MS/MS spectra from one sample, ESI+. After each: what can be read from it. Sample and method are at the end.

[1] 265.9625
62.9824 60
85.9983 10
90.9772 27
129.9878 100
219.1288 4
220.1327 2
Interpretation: Reads as inorganic or metal-containing ion. Estimated probability 0.80. Retention 12.0 min.

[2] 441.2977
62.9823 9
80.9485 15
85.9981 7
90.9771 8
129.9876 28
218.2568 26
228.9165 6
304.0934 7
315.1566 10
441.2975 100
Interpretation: Ion formula probably C26H42NaO4+. This scan alone may not settle the call. Retention 11.9 min.

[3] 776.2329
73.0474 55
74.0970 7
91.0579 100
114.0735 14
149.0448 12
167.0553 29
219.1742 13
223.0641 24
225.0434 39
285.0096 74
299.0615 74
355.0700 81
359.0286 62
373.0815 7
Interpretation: Reads as siloxane background ion. Estimated probability 0.95. Retention 11.9 min.

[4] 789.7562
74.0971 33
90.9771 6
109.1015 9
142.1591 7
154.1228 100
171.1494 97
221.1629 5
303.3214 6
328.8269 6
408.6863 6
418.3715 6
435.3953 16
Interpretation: By mass alone: 171.1494 C9H19N2O+, 154.1228 C9H16NO+, 142.1591 C9H20N+, 109.1015 C8H13+, 74.0971 C4H12N+. Retention 12.1 min.

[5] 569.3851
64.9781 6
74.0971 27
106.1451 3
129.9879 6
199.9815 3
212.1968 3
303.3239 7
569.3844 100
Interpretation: Ion formula probably C30H58NaO6S+. Another ion of the same compound would help confirm this. Retention 12.2 min.

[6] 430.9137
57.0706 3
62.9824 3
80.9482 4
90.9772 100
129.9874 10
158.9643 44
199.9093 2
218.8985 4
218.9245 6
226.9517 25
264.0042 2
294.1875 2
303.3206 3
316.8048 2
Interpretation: Likely salt cluster ion: C6H6O12Na7+. Estimated probability 0.84. Retention 12.3 min.

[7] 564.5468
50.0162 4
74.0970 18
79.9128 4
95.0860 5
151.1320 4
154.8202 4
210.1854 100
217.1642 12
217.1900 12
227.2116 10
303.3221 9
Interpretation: By mass alone: 95.0860 C7H11+, 74.0970 C4H12N+. Ranked ion formulas (unconfirmed): C35H70N3O2+ (score 0.25, explains 44%). Retention 11.9 min.

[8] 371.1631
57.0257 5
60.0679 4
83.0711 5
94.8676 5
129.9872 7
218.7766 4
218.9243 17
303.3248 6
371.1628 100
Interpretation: Reads as siloxane background ion. This scan alone may not settle the call. Estimated probability 0.93. Retention 12.4 min.

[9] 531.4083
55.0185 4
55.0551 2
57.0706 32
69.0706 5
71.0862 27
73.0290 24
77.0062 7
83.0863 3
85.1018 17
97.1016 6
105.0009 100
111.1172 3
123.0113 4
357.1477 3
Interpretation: Likely CCCCCCCCCCCCOC(=O)CCSCCC(=O)OCCCCCCC(O)CCCCC or a close isomer (C30H58O5S, [M+H]+). Class: Carboxylic acids and derivatives. Estimated probability 0.87. Retention 12.5 min.
Peaks:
123.0113 C3H7O3S+
105.0009 C3H5O2S+
97.1016 C7H13+
85.1018 C6H13+
77.0062 C2H5OS+
73.0290 C3H5O2+
71.0862 C5H11+
69.0706 C5H9+
57.0706 C4H9+
Ranked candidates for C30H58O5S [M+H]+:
Didodecyl 3,3'-sulphinylbispropionate, CCCCCCCCCCCCOC(=O)CC[S+]([O-])CCC(=O)OCCCCCCCCCCCC (0.30)
CCCCCCCCCCCCOC(=O)CCSCCC(=O)OCCCCCCC(O)CCCCC (0.05)
CCCCCCCCCCCCOC(=O)CCSCC(O)C(=O)OCCCCCCCCCCCC (0.04)
CC(C)CCCCCCCCCOC(=O)CC[S+]([O-])CCC(=O)OCCCCCCCCCC(C)C (in silico) (0.03)
CCCCCCCCCCCCOC(=O)CCSCCC(=O)OCCCCCCCCCCCCO (in silico) (0.03)
none of these (0.55)

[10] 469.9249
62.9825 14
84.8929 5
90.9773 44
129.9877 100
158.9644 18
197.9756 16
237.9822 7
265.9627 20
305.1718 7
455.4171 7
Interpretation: Reads as inorganic or metal-containing ion. Estimated probability 0.80. Retention 12.2 min.

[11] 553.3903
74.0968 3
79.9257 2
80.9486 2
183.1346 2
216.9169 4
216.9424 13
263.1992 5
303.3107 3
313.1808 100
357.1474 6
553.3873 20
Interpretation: Ion formula C30H58NaO5S+; adduct and structure open. Another ion of the same compound would help confirm this. Retention 12.5 min.

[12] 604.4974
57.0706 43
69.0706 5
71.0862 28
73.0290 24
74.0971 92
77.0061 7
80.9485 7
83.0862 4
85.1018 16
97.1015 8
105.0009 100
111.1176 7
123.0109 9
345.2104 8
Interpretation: Ion formula probably C34H70NO5S+. Estimated probability 0.64. Retention 12.5 min.
Peaks:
123.0109 C3H7O3S+
111.1176 C8H15+
105.0009 C3H5O2S+
97.1015 C7H13+
85.1018 C6H13+
83.0862 C6H11+
77.0061 C2H5OS+
73.0290 C3H5O2+
71.0862 C5H11+
69.0706 C5H9+
57.0706 C4H9+

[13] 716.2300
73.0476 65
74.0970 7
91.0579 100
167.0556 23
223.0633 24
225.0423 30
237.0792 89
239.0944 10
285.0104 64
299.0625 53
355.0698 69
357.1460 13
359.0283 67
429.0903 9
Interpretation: Reads as siloxane background ion. Estimated probability 0.95. Retention 12.4 min.

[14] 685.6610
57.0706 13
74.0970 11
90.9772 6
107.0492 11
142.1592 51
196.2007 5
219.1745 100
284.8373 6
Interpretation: By mass alone: 142.1592 C9H20N+, 107.0492 C7H7O+, 74.0970 C4H12N+. Retention 12.5 min.

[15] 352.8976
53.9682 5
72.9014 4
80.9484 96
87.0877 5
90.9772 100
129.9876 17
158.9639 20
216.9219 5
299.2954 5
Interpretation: Reads as inorganic or metal-containing ion. Estimated probability 0.80. Retention 12.0 min.

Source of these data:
Source given for the study: environmental samples
Acquired on: Q Exactive HF
Preparation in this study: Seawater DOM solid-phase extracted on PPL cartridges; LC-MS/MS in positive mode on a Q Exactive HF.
Material: seawater dissolved organic matter
Setting: ocean cast 12
Extract: PPL solid-phase extraction
Method: LC-MS/MS positive mode, Q Exactive HF
Data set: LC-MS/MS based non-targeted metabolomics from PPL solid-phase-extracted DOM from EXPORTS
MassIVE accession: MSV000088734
